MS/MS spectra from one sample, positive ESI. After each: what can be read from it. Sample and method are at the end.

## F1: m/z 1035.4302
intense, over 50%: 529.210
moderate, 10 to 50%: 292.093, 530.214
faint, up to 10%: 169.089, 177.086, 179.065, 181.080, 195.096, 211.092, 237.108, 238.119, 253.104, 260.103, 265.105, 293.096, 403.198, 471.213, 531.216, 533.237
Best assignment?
Composition C64H60N4NaO8+; not identified further. Some main peaks are unassigned, so the spectrum may be mixed. RT = 5.0 min

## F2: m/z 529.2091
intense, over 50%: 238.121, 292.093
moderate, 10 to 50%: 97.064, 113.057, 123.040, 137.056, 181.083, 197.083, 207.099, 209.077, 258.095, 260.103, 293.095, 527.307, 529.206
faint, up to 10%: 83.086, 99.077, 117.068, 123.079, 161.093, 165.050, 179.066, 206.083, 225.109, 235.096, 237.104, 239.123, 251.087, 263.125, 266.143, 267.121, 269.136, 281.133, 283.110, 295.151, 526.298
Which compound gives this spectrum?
Likely Asperphenamate, O=C(NC(COC(=O)C(Cc1ccccc1)NC(=O)c1ccccc1)Cc1ccccc1)c1ccccc1 (C32H30N2O4, [M+Na]+). Estimated probability 0.86. RT = 5.0 min.
Peak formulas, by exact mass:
- 529.206 C32H30N2NaO4+ precursor
- 283.110 C21H15O+
- 281.133 C22H17+
- 238.121 C16H16NO+ (*CC(Cc1ccccc1)NC(=O)c1ccccc1)
- 235.096 C13H15O4+
- 207.099 C12H15O3+
- 179.066 C8H12NaO3+
- 165.050 C7H10NaO3+
- 161.093 C9H14NaO+
- 137.056 C6H10NaO2+
- 123.079 C8H11O+
- 113.057 C4H10NaO2+
- 97.064 C6H9O+
- 83.086 C6H11+
Structure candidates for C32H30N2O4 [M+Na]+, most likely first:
- Asperphenamate, O=C(NC(COC(=O)C(Cc1ccccc1)NC(=O)c1ccccc1)Cc1ccccc1)c1ccccc1 0.86
- not listed 0.14

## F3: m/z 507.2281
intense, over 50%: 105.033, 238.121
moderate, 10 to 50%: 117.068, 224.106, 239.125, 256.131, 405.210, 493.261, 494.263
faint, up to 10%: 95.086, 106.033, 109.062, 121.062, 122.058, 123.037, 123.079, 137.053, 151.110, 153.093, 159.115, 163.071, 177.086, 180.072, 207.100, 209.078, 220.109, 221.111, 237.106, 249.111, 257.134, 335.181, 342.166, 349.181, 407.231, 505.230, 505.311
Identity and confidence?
Likely Asperphenamate, O=C(NC(COC(=O)C(Cc1ccccc1)NC(=O)c1ccccc1)Cc1ccccc1)c1ccccc1 (C32H30N2O4, [M+H]+). Likely class: Carboxylic acids and derivatives. Estimated probability 0.79. RT = 5.1 min.
Peak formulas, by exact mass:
- 407.231 C30H31O+
- 256.131 C16H18NO2+
- 249.111 C14H17O4+
- 238.121 C16H16NO+ (*CC(Cc1ccccc1)NC(=O)c1ccccc1)
- 224.106 C15H14NO+ (*C(Cc1ccccc1)NC(=O)c1ccccc1)
- 220.109 C16H14N+
- 207.100 C12H15O3+
- 177.086 C6H13N2O4+
- 163.071 C5H11N2O4+
- 151.110 C10H15O+
- 123.079 C8H11O+
- 117.068 C9H9+
- 105.033 C7H5O+ benzoyl
Structure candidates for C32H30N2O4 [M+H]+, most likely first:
- Asperphenamate, O=C(NC(COC(=O)C(Cc1ccccc1)NC(=O)c1ccccc1)Cc1ccccc1)c1ccccc1 0.79
- not listed 0.21

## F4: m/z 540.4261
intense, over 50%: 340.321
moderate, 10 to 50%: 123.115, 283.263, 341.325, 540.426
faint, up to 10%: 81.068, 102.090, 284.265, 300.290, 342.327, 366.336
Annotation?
Ion C31H58NO6+, likely [M+H]+ of C31H57NO6; structure open. Estimated probability 0.81. RT = 5.3 min.
Peak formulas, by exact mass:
- 540.426 C31H58NO6+ precursor
- 366.336 C23H44NO2+
- 340.321 C21H42NO2+
- 283.263 C18H35O2+
- 123.115 C9H15+
- 102.090 C5H12NO+
Structure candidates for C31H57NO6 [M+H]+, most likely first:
- CCCCCCCCCCCCCCCC(=O)OCCN1C(C)(C)CC(OC(=O)CCC(=O)O)CC1(C)C (in silico) 0.23
- not listed 0.77

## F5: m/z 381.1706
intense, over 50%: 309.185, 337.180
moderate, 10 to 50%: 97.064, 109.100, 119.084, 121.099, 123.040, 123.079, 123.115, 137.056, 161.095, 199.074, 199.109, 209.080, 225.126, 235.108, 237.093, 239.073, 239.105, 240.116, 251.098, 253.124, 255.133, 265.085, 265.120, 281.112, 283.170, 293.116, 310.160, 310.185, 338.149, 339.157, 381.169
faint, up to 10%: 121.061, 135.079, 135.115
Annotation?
Ion C23H25O5+, likely [M+H]+ of C23H24O5; structure open. This scan alone may not settle the call. Estimated probability 0.77. RT = 5.4 min.
Peak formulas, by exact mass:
- 381.169 C23H25O5+ precursor
- 339.157 C21H23O4+
- 309.185 C21H25O2+
- 293.116 C19H17O3+
- 265.120 C18H17O2+
- 265.085 C17H13O3+
- 239.105 C16H15O2+
- 235.108 C17H15O+
- 225.126 C16H17O+
- 199.109 C14H15O+
- 199.074 C13H11O2+
- 161.095 C11H13O+
- 135.115 C10H15+
- 135.079 C9H11O+
- 123.115 C9H15+
- 123.079 C8H11O+
- 119.084 C9H11+
- 109.100 C8H13+
- 97.064 C6H9O+
Structure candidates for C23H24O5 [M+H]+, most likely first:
- rotiorin, CCC(C)C=C(C)C=CC1=CC2=CC3=C(C(C)=O)C(=O)OC3(C)C(=O)C2=CO1 0.16
- CCC(C)C=C(C)C=CC1=CC2=CC(=O)C3(C)OC(=O)C(C(C)=O)=C3C2=CO1 0.04
- not listed 0.80

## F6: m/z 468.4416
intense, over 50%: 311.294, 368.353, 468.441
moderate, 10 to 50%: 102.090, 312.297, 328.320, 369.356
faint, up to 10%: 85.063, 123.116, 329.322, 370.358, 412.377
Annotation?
Composition C29H58NO3+; not identified further. RT = 5.5 min

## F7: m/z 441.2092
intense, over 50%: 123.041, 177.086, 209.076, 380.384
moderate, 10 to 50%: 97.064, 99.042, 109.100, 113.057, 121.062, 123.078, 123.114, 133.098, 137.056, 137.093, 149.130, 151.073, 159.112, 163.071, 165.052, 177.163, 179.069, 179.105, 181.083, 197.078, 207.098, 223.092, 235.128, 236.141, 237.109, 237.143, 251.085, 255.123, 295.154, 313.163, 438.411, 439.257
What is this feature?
Tentative composition C20H34NaO9+. This scan alone may not settle the call. Estimated probability 0.72. RT = 5.9 min.
Peak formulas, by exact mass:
- 313.163 C16H25O6+
- 237.143 C12H22NaO3+
- 235.128 C12H20NaO3+
- 223.092 C10H16NaO4+
- 207.098 C10H16NaO3+
- 179.105 C11H15O2+
- 179.069 C10H11O3+
- 177.163 C13H21+
- 177.086 C9H14NaO2+
- 165.052 C9H9O3+
- 163.071 C8H12NaO2+
- 151.073 C9H11O2+
- 137.093 C7H14NaO+
- 137.056 C6H10NaO2+
- 121.062 C6H10NaO+
- 113.057 C4H10NaO2+
- 109.100 C8H13+
- 97.064 C6H9O+

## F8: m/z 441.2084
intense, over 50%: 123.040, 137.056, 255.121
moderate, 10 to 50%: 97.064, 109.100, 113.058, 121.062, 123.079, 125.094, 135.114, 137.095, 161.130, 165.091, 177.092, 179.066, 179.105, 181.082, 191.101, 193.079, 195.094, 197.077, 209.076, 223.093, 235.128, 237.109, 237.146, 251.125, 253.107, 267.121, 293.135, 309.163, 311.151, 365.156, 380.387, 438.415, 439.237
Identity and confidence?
Tentative composition C20H34NaO9+. This scan alone may not settle the call. Estimated probability 0.79. RT = 5.9 min.
Peak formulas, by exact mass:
- 309.163 C15H26NaO5+
- 293.135 C14H22NaO5+
- 267.121 C14H19O5+
- 255.121 C13H19O5+
- 253.107 C13H17O5+
- 235.128 C12H20NaO3+
- 223.093 C10H16NaO4+
- 197.077 C8H14NaO4+
- 191.101 C10H16NaO2+
- 179.105 C11H15O2+
- 179.066 C8H12NaO3+
- 137.095 C9H13O+
- 137.056 C6H10NaO2+
- 123.079 C8H11O+
- 121.062 C6H10NaO+
- 109.100 C8H13+
- 97.064 C6H9O+

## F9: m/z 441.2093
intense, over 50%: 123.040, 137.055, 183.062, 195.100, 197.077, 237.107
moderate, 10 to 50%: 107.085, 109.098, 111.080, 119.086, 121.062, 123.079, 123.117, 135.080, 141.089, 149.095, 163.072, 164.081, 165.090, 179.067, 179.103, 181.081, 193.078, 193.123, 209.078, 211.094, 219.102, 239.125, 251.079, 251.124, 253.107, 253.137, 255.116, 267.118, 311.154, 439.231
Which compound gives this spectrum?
Tentative composition C20H34NaO9+. This scan alone may not settle the call. Estimated probability 0.74. RT = 5.9 min.
Peak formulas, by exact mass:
- 267.118 C12H20NaO5+
- 255.116 C11H20NaO5+
- 253.137 C12H22NaO4+
- 253.107 C13H17O5+
- 197.077 C8H14NaO4+
- 195.100 C11H15O3+
- 183.062 C7H12NaO4+
- 179.103 C9H16NaO2+
- 165.090 C10H13O2+
- 163.072 C8H12NaO2+
- 149.095 C10H13O+
- 141.089 C8H13O2+
- 137.055 C6H10NaO2+
- 135.080 C9H11O+
- 123.117 C9H15+
- 123.079 C8H11O+
- 121.062 C6H10NaO+
- 119.086 C9H11+
- 111.080 C7H11O+
- 107.085 C8H11+

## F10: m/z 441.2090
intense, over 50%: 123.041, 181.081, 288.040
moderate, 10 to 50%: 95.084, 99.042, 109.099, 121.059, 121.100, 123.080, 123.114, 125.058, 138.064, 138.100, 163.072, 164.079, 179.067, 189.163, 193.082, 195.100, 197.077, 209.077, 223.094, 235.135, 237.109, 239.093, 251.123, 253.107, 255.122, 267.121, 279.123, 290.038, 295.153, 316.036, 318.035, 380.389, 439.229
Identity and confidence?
Ion C20H34NaO9+, likely [M+Na]+ of C20H34O9; structure open. This scan alone may not settle the call. Estimated probability 0.71. RT = 6.0 min.
Peak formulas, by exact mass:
- 295.153 C16H23O5+
- 267.121 C14H19O5+
- 255.122 C13H19O5+
- 253.107 C13H17O5+
- 251.123 C12H20NaO4+
- 197.077 C8H14NaO4+
- 195.100 C11H15O3+
- 193.082 C9H14NaO3+
- 189.163 C14H21+
- 179.067 C8H12NaO3+
- 163.072 C8H12NaO2+
- 125.058 C7H9O2+
- 123.080 C8H11O+
- 121.100 C9H13+
- 99.042 C5H7O2+
- 95.084 C7H11+

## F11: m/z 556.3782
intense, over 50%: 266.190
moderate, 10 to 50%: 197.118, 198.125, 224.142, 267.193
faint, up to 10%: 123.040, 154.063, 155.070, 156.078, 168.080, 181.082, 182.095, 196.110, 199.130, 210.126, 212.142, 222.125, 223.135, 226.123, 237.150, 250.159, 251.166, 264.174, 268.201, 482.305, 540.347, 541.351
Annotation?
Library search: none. Tentative formulas, best first: C37H50NO3+ (score 0.73, explains 93%). Assuming C37H50NO3+: peaks explained: 540.347 C36H46NO3+, 266.190 C19H24N+, 264.174 C19H22N+, 224.142 C16H18N+, 210.126 C15H16N+, 198.125 C14H16N+, 196.110 C14H14N+. RT = 6.2 min

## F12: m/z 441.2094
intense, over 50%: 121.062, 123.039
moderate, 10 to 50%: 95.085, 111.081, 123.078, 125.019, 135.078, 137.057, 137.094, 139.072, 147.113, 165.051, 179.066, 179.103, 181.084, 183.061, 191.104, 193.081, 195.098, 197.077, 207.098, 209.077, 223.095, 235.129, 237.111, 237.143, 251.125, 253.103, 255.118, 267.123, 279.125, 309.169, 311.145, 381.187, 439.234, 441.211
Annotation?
Ion C20H34NaO9+, likely [M+Na]+ of C20H34O9; structure open. This scan alone may not settle the call. Estimated probability 0.81. RT = 6.2 min.
Peak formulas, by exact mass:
- 441.211 C20H34NaO9+ precursor
- 309.169 C17H25O5+
- 255.118 C11H20NaO5+
- 253.103 C11H18NaO5+
- 237.143 C12H22NaO3+
- 223.095 C12H15O4+
- 207.098 C10H16NaO3+
- 197.077 C8H14NaO4+
- 195.098 C9H16NaO3+
- 193.081 C9H14NaO3+
- 183.061 C7H12NaO4+
- 179.103 C9H16NaO2+
- 179.066 C8H12NaO3+
- 165.051 C7H10NaO3+
- 139.072 C6H12NaO2+
- 137.094 C9H13O+
- 137.057 C6H10NaO2+
- 135.078 C7H12NaO+
- 123.078 C8H11O+
- 121.062 C6H10NaO+
- 95.085 C7H11+

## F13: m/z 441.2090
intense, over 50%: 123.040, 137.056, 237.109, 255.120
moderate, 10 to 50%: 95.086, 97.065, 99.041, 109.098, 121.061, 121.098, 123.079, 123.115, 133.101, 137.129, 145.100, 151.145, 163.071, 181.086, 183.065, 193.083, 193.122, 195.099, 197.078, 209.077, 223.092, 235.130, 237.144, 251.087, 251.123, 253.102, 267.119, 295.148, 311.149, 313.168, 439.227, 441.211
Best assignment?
Ion C20H34NaO9+, likely [M+Na]+ of C20H34O9; structure open. This scan alone may not settle the call. Estimated probability 0.76. RT = 6.3 min.
Peak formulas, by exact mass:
- 441.211 C20H34NaO9+ precursor
- 311.149 C16H23O6+
- 295.148 C14H24NaO5+
- 253.102 C11H18NaO5+
- 251.123 C12H20NaO4+
- 251.087 C11H16NaO5+
- 237.144 C12H22NaO3+
- 223.092 C10H16NaO4+
- 195.099 C11H15O3+
- 193.122 C12H17O2+
- 193.083 C9H14NaO3+
- 183.065 C9H11O4+
- 163.071 C8H12NaO2+
- 145.100 C11H13+
- 137.056 C6H10NaO2+
- 133.101 C10H13+
- 123.115 C9H15+
- 123.079 C8H11O+
- 121.061 C6H10NaO+
- 99.041 C3H8NaO2+
- 97.065 C6H9O+
- 95.086 C7H11+

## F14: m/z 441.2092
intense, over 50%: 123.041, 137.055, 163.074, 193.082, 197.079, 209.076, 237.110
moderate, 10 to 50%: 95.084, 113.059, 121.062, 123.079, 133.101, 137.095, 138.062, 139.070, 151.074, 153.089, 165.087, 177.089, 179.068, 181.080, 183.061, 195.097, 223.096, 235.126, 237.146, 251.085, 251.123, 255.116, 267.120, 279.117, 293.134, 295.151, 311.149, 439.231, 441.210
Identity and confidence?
Ion C20H34NaO9+, likely [M+Na]+ of C20H34O9; structure open. This scan alone may not settle the call. Estimated probability 0.81. RT = 6.5 min.
Peak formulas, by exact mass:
- 441.210 C20H34NaO9+ precursor
- 293.134 C14H22NaO5+
- 279.117 C13H20NaO5+
- 255.116 C11H20NaO5+
- 251.123 C12H20NaO4+
- 251.085 C11H16NaO5+
- 237.146 C14H21O3+
- 223.096 C12H15O4+
- 195.097 C9H16NaO3+
- 193.082 C9H14NaO3+
- 183.061 C7H12NaO4+
- 179.068 C10H11O3+
- 177.089 C11H13O2+
- 165.087 C8H14NaO2+
- 163.074 C10H11O2+
- 153.089 C9H13O2+
- 151.074 C9H11O2+
- 137.095 C9H13O+
- 133.101 C10H13+
- 123.079 C8H11O+
- 121.062 C6H10NaO+
- 113.059 C6H9O2+
- 95.084 C7H11+

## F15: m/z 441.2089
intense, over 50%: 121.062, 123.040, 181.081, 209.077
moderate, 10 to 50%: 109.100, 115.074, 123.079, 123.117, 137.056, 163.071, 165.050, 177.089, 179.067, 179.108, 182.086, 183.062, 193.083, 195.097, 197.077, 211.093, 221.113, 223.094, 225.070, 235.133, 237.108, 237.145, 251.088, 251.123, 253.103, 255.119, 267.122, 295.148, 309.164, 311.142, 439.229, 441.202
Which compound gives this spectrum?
Ion C20H34NaO9+, likely [M+Na]+ of C20H34O9; structure open. This scan alone may not settle the call. Estimated probability 0.81. RT = 6.5 min.
Peak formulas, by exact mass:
- 441.202 C20H34NaO9+ precursor
- 311.142 C14H24NaO6+
- 309.164 C15H26NaO5+
- 295.148 C14H24NaO5+
- 267.122 C14H19O5+
- 255.119 C11H20NaO5+
- 253.103 C11H18NaO5+
- 251.123 C12H20NaO4+
- 251.088 C11H16NaO5+
- 235.133 C14H19O3+
- 223.094 C12H15O4+
- 221.113 C11H18NaO3+
- 211.093 C9H16NaO4+
- 197.077 C8H14NaO4+
- 195.097 C9H16NaO3+
- 183.062 C7H12NaO4+
- 179.067 C8H12NaO3+
- 177.089 C11H13O2+
- 165.050 C7H10NaO3+
- 163.071 C8H12NaO2+
- 137.056 C6H10NaO2+
- 123.117 C9H15+
- 123.079 C8H11O+
- 121.062 C6H10NaO+
- 115.074 C6H11O2+
- 109.100 C8H13+

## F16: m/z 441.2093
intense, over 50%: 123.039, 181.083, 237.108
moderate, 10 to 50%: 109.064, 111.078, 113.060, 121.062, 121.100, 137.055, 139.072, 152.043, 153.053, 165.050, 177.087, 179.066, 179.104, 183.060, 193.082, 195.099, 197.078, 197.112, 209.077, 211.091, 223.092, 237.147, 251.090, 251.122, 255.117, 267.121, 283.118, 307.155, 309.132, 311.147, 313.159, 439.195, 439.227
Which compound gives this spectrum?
Ion C20H34NaO9+, likely [M+Na]+ of C20H34O9; structure open. This scan alone may not settle the call. Estimated probability 0.81. RT = 6.6 min.
Peak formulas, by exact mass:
- 313.159 C14H26NaO6+
- 311.147 C16H23O6+
- 267.121 C14H19O5+
- 255.117 C11H20NaO5+
- 251.122 C12H20NaO4+
- 237.147 C14H21O3+
- 223.092 C10H16NaO4+
- 197.112 C9H18NaO3+
- 193.082 C9H14NaO3+
- 179.066 C8H12NaO3+
- 177.087 C9H14NaO2+
- 165.050 C7H10NaO3+
- 153.053 C8H9O3+
- 139.072 C6H12NaO2+
- 137.055 C6H10NaO2+
- 121.100 C9H13+
- 121.062 C6H10NaO+
- 113.060 C6H9O2+
- 109.064 C7H9O+

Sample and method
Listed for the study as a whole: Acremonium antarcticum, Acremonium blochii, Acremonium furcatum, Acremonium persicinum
Mass spectrometer: impact HD
Preparation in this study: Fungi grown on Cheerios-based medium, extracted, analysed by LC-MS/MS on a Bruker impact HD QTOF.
Method: LC-MS/MS, Bruker impact HD
Medium: Cheerios-based medium
Project: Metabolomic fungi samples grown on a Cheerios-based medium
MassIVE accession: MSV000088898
